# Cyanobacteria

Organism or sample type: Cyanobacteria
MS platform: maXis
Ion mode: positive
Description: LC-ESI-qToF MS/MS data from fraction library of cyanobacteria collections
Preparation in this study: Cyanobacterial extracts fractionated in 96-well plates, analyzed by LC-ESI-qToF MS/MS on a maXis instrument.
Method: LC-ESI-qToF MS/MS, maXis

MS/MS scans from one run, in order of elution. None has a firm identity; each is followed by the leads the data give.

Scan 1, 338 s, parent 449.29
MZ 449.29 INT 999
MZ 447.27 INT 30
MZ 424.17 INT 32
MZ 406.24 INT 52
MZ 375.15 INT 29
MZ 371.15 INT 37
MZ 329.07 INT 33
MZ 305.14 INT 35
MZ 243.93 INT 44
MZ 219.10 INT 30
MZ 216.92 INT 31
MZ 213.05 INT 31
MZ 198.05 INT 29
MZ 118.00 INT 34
Composition C24H42NaO6+; not identified further. Another ion of the same compound would help confirm this.

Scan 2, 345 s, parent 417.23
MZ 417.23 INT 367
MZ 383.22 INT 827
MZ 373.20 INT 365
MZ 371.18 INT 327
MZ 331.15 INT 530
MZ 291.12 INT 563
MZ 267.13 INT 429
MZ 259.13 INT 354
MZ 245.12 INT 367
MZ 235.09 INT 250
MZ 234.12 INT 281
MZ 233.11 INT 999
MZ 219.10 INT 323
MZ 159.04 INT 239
Ion formula probably C22H34NaO6+. This scan alone may not settle the call.

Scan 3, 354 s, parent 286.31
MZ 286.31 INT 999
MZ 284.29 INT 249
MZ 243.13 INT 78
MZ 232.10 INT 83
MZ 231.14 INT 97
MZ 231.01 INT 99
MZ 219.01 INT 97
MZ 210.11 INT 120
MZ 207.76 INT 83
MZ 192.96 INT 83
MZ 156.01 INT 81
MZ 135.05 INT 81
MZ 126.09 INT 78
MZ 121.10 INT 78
Composition C18H40NO+; not identified further. This scan alone may not settle the call.

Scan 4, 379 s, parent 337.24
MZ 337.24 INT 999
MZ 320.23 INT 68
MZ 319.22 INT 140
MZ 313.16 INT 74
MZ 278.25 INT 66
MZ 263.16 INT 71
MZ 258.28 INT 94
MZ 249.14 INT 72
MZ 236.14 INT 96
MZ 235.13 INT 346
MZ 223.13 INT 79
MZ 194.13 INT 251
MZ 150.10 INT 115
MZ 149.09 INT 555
Ion formula probably C20H33O4+. This scan alone may not settle the call.

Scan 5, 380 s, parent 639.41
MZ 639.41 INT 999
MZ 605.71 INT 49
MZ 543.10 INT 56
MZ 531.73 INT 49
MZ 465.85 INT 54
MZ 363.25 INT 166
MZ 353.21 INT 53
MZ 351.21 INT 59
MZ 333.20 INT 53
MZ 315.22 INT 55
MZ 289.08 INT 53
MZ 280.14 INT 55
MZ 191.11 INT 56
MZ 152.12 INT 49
Ion formula probably C33H60NaO10+. Another ion of the same compound would help confirm this.

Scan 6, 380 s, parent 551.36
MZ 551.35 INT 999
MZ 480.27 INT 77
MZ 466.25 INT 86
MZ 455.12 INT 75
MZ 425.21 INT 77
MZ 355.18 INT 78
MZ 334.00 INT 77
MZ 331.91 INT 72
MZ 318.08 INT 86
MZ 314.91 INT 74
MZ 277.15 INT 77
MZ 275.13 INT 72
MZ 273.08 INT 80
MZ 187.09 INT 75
Ion formula probably C29H52NaO8+. Another ion of the same compound would help confirm this.

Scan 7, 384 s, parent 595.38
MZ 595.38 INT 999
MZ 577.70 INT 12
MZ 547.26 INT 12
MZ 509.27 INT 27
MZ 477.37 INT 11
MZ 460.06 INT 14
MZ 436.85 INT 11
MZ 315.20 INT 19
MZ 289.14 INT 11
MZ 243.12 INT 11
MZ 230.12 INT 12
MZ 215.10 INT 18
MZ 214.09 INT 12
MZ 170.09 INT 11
Ion formula probably C31H56NaO9+. Another ion of the same compound would help confirm this.

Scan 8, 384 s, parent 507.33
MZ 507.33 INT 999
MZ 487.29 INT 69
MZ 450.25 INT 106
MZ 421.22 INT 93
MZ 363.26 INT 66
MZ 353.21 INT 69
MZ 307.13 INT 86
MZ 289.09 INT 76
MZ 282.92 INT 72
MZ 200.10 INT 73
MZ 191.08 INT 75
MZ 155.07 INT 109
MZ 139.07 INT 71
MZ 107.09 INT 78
Ion formula probably C29H47O7+. This scan alone may not settle the call.

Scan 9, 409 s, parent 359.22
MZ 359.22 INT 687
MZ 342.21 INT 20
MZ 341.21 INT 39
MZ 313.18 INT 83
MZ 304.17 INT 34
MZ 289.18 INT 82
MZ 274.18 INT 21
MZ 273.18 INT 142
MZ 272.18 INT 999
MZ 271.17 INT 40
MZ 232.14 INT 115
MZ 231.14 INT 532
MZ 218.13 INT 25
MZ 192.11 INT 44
Ion formula probably C20H32NaO4+. This scan alone may not settle the call.

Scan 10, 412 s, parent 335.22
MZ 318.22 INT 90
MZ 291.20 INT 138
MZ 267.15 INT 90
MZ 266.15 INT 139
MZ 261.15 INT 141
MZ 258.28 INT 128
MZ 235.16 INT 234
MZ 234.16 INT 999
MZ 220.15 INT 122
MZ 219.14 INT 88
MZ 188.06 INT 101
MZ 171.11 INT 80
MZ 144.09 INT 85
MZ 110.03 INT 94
Ion formula probably C18H32NaO4+. Another ion of the same compound would help confirm this.

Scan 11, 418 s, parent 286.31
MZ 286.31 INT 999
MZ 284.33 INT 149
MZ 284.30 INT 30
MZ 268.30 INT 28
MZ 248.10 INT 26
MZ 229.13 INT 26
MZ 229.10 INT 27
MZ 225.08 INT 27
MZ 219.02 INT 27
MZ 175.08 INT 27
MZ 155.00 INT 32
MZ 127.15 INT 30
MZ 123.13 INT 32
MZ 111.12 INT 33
Ion formula probably C18H40NO+. This scan alone may not settle the call.

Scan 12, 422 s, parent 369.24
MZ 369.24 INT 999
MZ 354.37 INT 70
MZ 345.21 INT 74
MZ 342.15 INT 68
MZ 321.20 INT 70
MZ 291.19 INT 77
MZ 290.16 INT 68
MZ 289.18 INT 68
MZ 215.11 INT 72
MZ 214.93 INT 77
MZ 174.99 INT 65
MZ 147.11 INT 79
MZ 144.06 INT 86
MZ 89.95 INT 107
Ion formula probably C22H34NaO3+. Another ion of the same compound would help confirm this.

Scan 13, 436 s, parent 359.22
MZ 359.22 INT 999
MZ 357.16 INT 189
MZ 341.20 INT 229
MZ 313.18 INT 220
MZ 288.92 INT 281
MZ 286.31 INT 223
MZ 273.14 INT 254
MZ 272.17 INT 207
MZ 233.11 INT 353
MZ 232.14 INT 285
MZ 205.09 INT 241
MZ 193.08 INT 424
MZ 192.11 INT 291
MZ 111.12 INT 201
Ion formula probably C20H32NaO4+. This scan alone may not settle the call.

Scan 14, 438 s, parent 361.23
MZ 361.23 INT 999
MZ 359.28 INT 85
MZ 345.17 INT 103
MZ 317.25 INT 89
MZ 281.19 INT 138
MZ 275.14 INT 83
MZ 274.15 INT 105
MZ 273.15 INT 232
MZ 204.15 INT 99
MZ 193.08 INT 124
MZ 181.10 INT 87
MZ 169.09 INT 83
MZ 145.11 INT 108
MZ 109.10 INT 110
Ion formula probably C20H34NaO4+. This scan alone may not settle the call.

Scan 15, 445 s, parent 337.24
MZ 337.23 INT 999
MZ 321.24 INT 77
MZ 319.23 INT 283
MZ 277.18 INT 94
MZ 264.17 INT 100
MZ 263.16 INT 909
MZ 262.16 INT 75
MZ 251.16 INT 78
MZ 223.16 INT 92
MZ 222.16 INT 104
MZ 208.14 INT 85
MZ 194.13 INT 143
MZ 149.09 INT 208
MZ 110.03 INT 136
Composition C20H33O4+; not identified further. This scan alone may not settle the call.

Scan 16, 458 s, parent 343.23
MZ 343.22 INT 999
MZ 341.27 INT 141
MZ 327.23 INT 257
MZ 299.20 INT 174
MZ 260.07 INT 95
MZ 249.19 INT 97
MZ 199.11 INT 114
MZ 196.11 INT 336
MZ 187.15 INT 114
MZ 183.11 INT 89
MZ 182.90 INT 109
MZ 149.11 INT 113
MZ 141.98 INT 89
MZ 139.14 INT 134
Ion formula probably C22H31O3+.

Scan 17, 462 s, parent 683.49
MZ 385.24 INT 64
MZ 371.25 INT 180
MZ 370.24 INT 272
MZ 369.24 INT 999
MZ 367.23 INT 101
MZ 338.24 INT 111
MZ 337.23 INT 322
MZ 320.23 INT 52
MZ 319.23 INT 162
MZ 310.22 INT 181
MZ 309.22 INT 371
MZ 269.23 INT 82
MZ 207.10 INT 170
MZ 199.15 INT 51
Ion formula probably C42H67O7+.

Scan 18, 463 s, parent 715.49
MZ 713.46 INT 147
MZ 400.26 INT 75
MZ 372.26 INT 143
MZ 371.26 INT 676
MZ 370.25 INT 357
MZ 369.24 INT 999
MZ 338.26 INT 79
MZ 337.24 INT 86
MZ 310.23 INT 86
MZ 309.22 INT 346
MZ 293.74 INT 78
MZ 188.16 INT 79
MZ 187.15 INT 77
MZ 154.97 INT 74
Ion formula probably C44H68NaO6+. This scan alone may not settle the call.

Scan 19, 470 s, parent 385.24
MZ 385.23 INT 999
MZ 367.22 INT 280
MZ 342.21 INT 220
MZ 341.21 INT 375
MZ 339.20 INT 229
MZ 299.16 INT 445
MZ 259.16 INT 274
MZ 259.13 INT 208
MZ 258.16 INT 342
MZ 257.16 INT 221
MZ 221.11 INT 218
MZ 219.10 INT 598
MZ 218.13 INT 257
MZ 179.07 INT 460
Ion formula probably C22H34NaO4+. This scan alone may not settle the call.

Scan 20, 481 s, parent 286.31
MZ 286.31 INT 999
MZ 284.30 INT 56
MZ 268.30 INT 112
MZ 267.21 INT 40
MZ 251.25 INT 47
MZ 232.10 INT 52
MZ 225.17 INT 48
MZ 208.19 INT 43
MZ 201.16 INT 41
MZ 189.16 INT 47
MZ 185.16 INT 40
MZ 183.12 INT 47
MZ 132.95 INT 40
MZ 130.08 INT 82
Ion formula probably C18H40NO+. This scan alone may not settle the call.

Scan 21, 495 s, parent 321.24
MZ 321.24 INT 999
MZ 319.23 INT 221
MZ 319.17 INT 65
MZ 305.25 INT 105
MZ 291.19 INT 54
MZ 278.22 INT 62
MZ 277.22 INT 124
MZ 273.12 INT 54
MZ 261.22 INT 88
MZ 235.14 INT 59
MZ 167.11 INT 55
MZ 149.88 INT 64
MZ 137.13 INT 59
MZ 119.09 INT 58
Ion formula probably C20H33O3+. This scan alone may not settle the call.

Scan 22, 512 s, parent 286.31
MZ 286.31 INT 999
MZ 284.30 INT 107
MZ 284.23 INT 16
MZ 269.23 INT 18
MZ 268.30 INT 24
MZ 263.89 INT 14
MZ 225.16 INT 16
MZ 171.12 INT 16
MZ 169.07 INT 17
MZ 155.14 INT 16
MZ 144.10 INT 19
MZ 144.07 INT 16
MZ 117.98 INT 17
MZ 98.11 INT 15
Ion formula probably C18H40NO+. This scan alone may not settle the call.

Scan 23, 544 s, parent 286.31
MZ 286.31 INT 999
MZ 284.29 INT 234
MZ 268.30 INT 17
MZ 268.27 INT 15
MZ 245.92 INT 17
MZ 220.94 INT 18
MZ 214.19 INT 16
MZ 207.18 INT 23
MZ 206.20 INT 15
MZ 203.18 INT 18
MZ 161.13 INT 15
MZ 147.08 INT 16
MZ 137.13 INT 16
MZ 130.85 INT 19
Ion formula probably C18H40NO+.

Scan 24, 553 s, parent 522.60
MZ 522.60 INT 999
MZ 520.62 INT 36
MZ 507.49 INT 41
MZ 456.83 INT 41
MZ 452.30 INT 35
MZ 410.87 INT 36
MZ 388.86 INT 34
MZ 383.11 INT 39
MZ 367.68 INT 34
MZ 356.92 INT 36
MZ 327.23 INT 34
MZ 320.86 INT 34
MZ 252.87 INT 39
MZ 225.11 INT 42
Ion formula probably C36H76N+. This scan alone may not settle the call.

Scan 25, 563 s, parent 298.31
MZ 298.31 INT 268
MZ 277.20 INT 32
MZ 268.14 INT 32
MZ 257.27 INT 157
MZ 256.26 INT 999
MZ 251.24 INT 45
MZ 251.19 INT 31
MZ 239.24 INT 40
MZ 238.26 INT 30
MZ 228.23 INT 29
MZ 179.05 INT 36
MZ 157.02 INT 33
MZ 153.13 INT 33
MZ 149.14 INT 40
C19H40NO+; most likely C19H39NO as [M+H]+. No structure assigned. This scan alone may not settle the call.
Chance of each structure for C19H39NO [M+H]+: Palmitoylisopropylamide, CCCCCCCCCCCCCCCC(=O)NC(C)C, p=30%; not listed, p=70%

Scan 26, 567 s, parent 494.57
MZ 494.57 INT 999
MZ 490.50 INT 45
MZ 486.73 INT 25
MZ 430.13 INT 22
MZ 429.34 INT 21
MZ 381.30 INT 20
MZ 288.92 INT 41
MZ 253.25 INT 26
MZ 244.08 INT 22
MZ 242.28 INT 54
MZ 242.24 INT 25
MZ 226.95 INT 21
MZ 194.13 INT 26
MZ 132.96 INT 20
Ion formula probably C34H72N+. This scan alone may not settle the call.

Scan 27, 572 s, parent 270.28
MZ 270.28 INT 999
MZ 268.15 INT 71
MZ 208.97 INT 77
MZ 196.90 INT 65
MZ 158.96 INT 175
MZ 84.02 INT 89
Ion formula probably C17H36NO+. This scan alone may not settle the call.

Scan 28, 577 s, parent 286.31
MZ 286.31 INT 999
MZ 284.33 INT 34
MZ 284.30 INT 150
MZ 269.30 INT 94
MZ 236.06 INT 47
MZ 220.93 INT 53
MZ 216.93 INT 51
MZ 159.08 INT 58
Composition C18H40NO+; not identified further. This scan alone may not settle the call.

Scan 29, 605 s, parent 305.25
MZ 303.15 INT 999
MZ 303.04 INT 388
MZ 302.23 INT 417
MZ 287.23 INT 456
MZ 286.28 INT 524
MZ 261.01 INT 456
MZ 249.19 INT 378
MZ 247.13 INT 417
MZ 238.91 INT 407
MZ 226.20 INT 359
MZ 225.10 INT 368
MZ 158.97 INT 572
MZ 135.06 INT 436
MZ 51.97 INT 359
Ion formula probably C18H34NaO2+. Another ion of the same compound would help confirm this.
